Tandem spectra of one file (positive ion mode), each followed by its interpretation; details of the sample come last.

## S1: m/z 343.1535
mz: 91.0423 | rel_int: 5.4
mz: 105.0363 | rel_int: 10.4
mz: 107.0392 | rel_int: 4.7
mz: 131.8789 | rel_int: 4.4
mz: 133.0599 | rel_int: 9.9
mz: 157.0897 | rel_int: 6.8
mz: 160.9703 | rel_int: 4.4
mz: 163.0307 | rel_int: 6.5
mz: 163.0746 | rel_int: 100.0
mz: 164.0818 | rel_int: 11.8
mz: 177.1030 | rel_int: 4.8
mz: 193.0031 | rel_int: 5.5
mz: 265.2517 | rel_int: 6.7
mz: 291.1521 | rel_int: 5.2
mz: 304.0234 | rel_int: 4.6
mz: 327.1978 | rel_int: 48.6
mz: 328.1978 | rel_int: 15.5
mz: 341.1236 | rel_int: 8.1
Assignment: [M+H]+ of C20H22O5, probably Di(propylene glycol) dibenzoate, CC(COCC(C)OC(=O)c1ccccc1)OC(=O)c1ccccc1. (p = 0.80). Observed at 2.3 min.
Chance of each structure for C20H22O5 [M+H]+: Di(propylene glycol) dibenzoate, CC(COCC(C)OC(=O)c1ccccc1)OC(=O)c1ccccc1, p=0.80 | 2-(2-benzoyloxypropoxy)propyl benzoate, CC(COC(=O)c1ccccc1)OCC(C)OC(=O)c1ccccc1, p=0.04 | none of these, p=0.16
Annotated peaks: 163.0746 C10H11O2+

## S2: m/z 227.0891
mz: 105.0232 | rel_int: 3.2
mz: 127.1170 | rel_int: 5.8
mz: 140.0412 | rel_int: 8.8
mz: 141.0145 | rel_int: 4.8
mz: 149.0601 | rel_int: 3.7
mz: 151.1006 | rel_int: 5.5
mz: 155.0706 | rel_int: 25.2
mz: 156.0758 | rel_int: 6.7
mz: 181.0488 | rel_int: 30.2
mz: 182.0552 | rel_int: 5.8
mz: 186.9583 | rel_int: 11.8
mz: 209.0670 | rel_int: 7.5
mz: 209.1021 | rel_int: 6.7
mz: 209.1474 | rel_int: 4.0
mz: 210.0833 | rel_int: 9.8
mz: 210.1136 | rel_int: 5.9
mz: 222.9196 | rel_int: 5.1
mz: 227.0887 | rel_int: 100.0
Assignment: Ion formula probably C11H15O5+. A better scan would help confirm this. Observed at 2.4 min.

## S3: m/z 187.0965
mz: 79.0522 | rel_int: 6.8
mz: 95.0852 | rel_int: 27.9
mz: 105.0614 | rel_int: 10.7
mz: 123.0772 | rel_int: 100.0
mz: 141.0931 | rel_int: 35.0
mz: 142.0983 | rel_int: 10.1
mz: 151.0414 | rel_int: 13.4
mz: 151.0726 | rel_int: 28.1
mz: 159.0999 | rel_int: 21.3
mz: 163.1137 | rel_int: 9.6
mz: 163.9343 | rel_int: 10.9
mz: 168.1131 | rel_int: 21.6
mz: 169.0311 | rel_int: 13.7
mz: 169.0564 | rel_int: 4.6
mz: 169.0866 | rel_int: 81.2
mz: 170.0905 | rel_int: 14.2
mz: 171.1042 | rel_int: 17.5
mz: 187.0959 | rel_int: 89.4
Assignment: The ion is C9H15O4+. A better scan would help confirm this. Observed at 2.4 min.

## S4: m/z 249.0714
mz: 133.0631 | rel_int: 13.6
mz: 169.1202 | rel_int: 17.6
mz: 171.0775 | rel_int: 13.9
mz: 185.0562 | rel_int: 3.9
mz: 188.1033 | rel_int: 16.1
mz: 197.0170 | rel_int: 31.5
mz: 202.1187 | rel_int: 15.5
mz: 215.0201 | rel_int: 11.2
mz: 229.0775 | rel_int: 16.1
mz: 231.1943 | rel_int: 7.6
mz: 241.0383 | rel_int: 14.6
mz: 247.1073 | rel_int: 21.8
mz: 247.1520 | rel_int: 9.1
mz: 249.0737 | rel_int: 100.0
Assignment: Ion formula probably C11H14NaO5+. Another ion of the same compound would help confirm this. Observed at 2.4 min.

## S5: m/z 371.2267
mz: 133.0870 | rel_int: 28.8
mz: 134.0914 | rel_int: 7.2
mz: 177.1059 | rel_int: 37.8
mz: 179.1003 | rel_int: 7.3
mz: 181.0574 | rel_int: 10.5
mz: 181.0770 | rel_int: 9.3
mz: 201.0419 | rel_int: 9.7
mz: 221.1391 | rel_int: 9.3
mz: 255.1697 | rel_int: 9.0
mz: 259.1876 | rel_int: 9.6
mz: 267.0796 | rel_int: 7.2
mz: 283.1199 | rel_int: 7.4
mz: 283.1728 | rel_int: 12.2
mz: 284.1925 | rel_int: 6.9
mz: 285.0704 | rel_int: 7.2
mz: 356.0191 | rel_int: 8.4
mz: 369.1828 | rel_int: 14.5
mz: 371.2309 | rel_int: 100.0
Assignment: Ion formula probably C16H35O9+. A better scan would help confirm this. Observed at 2.4 min.

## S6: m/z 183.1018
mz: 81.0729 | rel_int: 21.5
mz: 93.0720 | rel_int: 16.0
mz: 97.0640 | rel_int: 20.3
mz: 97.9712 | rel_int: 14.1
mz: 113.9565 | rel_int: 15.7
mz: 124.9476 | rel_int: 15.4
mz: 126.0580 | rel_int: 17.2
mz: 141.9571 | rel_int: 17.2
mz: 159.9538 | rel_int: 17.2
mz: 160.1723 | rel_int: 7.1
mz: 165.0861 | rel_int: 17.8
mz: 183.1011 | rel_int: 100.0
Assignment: Ion formula probably C10H15O3+. A better scan would help confirm this. Observed at 2.5 min.

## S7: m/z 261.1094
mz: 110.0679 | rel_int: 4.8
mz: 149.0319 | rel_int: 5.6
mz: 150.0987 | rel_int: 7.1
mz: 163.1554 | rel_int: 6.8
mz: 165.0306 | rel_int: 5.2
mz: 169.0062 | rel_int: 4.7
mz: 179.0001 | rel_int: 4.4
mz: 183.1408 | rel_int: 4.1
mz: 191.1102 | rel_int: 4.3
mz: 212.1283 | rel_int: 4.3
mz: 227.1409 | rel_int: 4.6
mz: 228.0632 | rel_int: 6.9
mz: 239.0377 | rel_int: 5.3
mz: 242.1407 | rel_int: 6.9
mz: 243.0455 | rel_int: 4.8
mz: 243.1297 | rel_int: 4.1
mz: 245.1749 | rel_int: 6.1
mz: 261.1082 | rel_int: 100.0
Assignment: Ion formula probably C13H18NaO4+. Another ion of the same compound would help confirm this. Observed at 2.5 min.

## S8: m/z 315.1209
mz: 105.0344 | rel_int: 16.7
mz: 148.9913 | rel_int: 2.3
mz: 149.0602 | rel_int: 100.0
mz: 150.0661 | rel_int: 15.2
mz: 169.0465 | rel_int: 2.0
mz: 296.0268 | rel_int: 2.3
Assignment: [M+H]+ of C18H18O5, probably Diethylene glycol dibenzoate, O=C(OCCOCCOC(=O)c1ccccc1)c1ccccc1. (p = 0.74). Observed at 2.5 min.
Chance of each structure for C18H18O5 [M+H]+: Diethylene glycol dibenzoate, O=C(OCCOCCOC(=O)c1ccccc1)c1ccccc1, p=0.74 | none of these, p=0.26
Annotated peaks: 149.0602 C9H9O2+ | 105.0344 C7H5O+ benzoyl

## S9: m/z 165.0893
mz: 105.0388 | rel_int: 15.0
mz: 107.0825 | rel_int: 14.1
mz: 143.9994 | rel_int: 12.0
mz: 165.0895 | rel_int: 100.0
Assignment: Ion formula probably C8H14NaO2+. Another ion of the same compound would help confirm this. Observed at 2.5 min.

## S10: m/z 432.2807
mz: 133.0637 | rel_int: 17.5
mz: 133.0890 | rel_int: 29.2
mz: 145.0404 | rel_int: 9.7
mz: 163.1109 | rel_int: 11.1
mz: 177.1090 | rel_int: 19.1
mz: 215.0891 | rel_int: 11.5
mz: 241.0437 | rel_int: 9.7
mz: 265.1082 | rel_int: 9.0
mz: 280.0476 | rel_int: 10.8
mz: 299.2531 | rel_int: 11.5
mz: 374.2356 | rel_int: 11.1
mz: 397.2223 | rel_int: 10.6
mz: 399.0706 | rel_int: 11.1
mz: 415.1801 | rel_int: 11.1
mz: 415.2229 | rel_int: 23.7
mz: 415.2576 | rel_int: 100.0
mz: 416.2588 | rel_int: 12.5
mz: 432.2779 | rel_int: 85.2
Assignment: Ion formula probably C18H42NO10+. Class: Organooxygen compounds. A better scan would help confirm this. (p = 0.90). Observed at 2.6 min.
Annotated peaks: 432.2779 C18H42NO10+ precursor | 415.2576 C18H39O10+ (loss of NH3) | 215.0891 C10H15O5+ | 163.1109 C11H15O+ | 133.0637 C9H9O+

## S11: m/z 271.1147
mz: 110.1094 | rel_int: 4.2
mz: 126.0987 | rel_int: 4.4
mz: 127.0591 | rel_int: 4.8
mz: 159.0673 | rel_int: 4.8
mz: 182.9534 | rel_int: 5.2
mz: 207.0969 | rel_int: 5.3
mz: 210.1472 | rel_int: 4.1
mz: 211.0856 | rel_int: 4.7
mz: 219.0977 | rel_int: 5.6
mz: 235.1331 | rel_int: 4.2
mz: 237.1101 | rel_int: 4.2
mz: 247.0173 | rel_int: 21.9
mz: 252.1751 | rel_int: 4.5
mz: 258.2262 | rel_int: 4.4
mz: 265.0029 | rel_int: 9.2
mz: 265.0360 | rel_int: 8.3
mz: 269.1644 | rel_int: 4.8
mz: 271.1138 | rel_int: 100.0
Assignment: The ion is C11H20NaO6+. Another ion of the same compound would help confirm this. Observed at 2.6 min.

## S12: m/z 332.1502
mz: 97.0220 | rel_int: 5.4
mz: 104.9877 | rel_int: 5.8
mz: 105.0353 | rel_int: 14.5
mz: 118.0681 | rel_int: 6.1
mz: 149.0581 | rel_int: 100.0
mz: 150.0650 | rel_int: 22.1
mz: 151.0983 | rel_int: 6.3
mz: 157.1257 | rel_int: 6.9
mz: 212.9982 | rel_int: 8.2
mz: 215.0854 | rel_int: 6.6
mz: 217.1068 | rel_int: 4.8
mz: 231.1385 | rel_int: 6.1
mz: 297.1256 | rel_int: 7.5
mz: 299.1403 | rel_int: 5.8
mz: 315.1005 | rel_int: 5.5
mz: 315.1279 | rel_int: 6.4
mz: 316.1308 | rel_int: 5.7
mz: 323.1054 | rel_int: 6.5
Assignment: The ion is C18H22NO5+. A better scan would help confirm this. (p = 0.96). Observed at 2.6 min.
Chance of each structure for C18H18O5 [M+NH4]+: Diethylene glycol dibenzoate, O=C(OCCOCCOC(=O)c1ccccc1)c1ccccc1, p=0.30 | none of these, p=0.70
Annotated peaks: 231.1385 C15H19O2+ | 217.1068 C10H17O5+ | 215.0854 C17H11+ | 149.0581 C9H9O2+ | 105.0353 C7H5O+

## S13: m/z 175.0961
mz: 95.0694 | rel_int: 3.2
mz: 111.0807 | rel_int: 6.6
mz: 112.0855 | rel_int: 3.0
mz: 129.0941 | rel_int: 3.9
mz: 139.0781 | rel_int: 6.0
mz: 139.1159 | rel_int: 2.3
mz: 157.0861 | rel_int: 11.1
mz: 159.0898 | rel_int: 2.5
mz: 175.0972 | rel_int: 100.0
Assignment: The ion is C8H15O4+. A better scan would help confirm this. Observed at 2.6 min.

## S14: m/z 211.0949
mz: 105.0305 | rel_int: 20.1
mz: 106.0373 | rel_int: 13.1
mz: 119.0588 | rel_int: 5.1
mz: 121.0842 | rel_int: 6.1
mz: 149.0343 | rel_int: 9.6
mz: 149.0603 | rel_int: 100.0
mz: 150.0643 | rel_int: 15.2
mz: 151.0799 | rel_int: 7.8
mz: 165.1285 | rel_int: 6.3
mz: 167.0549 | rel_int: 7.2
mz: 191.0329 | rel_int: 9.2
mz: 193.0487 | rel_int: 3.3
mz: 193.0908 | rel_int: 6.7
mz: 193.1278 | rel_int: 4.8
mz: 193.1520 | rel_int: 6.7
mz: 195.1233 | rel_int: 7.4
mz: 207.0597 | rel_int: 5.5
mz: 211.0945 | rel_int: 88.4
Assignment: [M+H]+ of C11H14O4; best candidate, uncertain: 2-(2-Hydroxyethoxy)ethyl benzoate, O=C(OCCOCCO)c1ccccc1. A better scan would help confirm this. (p = 0.68). Observed at 2.6 min.
Chance of each structure for C11H14O4 [M+H]+: 2-(2-Hydroxyethoxy)ethyl benzoate, O=C(OCCOCCO)c1ccccc1, p=0.68 | none of these, p=0.32
Annotated peaks: 211.0945 C11H15O4+ precursor | 149.0603 C9H9O2+ (loss of C2H6O2)

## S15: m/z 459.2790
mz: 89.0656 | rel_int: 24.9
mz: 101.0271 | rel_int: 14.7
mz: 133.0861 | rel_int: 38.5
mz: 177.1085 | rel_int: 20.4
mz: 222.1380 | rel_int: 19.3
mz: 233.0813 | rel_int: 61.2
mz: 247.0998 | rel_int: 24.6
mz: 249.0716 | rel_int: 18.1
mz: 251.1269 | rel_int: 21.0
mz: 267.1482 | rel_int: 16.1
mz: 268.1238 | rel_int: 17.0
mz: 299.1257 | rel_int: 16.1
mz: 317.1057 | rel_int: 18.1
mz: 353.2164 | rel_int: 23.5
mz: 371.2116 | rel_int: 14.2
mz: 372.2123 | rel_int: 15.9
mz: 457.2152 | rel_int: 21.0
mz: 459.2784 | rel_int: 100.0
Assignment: The ion is C20H43O11+. A better scan would help confirm this. Observed at 2.7 min.

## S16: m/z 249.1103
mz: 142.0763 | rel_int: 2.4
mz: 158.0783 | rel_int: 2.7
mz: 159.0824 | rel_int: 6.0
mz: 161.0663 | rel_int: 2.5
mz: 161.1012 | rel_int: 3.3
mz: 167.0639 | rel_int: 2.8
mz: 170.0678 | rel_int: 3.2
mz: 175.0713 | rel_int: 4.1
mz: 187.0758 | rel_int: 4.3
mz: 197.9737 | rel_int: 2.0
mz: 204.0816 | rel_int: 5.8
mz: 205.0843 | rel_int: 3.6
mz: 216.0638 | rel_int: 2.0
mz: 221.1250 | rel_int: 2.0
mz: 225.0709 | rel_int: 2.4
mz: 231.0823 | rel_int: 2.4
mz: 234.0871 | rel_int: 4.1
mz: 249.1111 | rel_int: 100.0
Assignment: Ion formula probably C14H17O4+. A better scan would help confirm this. Observed at 2.7 min.

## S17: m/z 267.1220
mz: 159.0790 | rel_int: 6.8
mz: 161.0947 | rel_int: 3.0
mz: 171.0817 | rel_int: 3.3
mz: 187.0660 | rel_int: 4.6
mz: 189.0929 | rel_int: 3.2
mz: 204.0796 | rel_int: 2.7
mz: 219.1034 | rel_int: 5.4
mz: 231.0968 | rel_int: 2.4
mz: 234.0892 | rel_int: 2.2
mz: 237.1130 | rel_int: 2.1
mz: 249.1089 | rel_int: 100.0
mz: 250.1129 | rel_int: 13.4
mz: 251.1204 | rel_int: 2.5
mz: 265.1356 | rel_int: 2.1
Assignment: Ion formula probably C14H19O5+. May be an in-source fragment. Observed at 2.7 min.

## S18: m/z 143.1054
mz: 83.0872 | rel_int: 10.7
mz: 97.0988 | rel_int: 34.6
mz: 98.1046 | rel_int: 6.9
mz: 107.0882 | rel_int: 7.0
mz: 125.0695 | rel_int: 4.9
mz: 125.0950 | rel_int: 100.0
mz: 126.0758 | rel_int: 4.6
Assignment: Ion C8H15O2+, likely [M+H]+ of C8H14O2; structure open. A better scan would help confirm this. (p = 0.92). Observed at 2.7 min.
Chance of each structure for C8H14O2 [M+H]+: gamma-Octanolactone, CCCCC1CCC(=O)O1, p=0.09 | 3,6-Octanedione, CCC(=O)CCC(=O)CC, p=0.04 | 6-methylheptane-2,5-dione, CC(=O)CCC(=O)C(C)C, p=0.03 | 3-methylheptane-2,6-dione, CC(=O)CCC(C)C(C)=O, p=0.03 | 2,5-Octanedione, CCCC(=O)CCC(C)=O, p=0.03 | none of these, p=0.78
Annotated peaks: 125.0950 C8H13O+ (loss of H2O) | 83.0872 C6H11+ (loss of C2H4O2)

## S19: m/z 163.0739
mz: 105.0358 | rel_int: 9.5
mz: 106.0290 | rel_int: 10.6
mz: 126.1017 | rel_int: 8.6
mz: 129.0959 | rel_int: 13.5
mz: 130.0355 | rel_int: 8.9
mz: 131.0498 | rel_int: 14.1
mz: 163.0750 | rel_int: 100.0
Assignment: The ion is C10H11O2+. A better scan would help confirm this. Observed at 2.7 min.

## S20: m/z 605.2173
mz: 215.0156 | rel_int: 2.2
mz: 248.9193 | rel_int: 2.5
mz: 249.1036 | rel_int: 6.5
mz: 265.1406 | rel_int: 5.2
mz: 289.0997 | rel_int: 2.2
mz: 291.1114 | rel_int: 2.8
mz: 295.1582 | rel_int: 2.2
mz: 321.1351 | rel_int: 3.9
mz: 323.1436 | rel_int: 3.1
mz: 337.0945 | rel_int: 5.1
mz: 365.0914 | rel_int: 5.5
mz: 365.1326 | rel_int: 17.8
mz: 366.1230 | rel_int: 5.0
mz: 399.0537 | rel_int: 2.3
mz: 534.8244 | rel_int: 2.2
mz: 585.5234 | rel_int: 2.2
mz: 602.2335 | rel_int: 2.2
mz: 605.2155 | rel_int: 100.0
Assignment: [M+Na]+ of C28H38O13; probably Lyoniresinol 9'-glucoside, COc1cc(C2c3c(cc(OC)c(O)c3OC)CC(CO)C2COC2OC(CO)C(O)C(O)C2O)cc(OC)c1O or a near isomer. Another ion of the same compound would help confirm this. (p = 0.88). Observed at 2.7 min.
Annotated peaks: 605.2155 C28H38NaO13+ precursor | 321.1351 C17H21O6+ | 215.0156 C6H8NaO7+

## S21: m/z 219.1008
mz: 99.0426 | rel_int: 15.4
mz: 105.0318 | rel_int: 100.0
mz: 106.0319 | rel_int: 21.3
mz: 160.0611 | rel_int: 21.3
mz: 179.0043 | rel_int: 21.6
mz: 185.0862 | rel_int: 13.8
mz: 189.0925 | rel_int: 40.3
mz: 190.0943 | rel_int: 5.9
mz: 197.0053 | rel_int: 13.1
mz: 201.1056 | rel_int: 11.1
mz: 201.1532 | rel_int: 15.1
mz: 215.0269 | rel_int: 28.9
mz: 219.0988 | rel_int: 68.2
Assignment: Ion C13H15O3+, likely [M+H]+ of C13H14O3; structure open. A better scan would help confirm this. (p = 0.71). Observed at 2.7 min.
Annotated peaks: 189.0925 C12H13O2+ (loss of CH2O) | 105.0318 C7H5O+ | 99.0426 C5H7O2+

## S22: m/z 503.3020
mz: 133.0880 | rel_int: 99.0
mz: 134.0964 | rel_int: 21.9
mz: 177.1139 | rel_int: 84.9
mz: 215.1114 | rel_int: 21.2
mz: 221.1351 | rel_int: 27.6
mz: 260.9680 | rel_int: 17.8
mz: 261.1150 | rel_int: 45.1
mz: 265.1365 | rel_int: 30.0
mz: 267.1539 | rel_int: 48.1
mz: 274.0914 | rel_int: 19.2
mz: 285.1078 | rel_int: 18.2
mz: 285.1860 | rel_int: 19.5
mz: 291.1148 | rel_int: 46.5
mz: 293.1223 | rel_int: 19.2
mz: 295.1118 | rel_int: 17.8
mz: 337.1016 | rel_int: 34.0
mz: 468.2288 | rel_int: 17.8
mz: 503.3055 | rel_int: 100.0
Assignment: Ion formula probably C22H47O12+. A better scan would help confirm this. Much of the strong signal is not assigned to this ion. Observed at 2.8 min.

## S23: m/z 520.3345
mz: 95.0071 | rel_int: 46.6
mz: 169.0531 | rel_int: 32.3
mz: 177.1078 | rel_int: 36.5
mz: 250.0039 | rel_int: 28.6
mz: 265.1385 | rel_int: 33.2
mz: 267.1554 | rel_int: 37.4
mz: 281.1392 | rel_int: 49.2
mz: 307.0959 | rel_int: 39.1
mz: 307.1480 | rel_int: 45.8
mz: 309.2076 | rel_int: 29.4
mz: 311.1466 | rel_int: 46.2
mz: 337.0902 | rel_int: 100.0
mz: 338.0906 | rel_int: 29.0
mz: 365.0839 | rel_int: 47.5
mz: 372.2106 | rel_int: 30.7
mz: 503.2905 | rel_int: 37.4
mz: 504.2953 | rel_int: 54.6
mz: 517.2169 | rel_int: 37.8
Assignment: Ion formula probably C22H50NO12+. A better scan would help confirm this. Much of the strong signal is not assigned to this ion. Observed at 2.8 min.

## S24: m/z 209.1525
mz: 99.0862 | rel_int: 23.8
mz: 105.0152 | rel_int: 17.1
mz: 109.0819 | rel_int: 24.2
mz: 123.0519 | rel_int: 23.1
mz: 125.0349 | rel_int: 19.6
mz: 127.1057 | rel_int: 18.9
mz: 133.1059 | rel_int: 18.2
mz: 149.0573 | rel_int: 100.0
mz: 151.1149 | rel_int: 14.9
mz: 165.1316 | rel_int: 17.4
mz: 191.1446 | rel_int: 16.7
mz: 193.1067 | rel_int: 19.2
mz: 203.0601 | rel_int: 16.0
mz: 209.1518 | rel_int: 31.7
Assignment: Ion formula probably C13H21O2+. A better scan would help confirm this. Much of the strong signal is not assigned to this ion. Observed at 2.8 min.

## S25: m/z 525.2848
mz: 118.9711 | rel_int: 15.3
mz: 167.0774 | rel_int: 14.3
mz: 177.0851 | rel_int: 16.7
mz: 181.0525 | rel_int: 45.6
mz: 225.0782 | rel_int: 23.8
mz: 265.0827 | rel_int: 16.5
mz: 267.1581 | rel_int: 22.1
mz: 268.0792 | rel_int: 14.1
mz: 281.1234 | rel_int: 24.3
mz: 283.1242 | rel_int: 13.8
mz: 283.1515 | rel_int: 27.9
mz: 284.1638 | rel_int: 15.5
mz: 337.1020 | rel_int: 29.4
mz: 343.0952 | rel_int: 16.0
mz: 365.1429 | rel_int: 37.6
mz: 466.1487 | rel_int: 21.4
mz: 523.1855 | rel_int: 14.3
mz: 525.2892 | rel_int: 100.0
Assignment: The ion is C22H46NaO12+. Another ion of the same compound would help confirm this. Observed at 2.8 min.

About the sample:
Source given for the study: environmental samples
Acquired on: maXis
Sample metadata: setting: semi-arid steppe facility; material: soil swab near human cadaver; treatment: cadaver decomposition; method: reverse phase C18, positive ESI, maXis II
Dataset: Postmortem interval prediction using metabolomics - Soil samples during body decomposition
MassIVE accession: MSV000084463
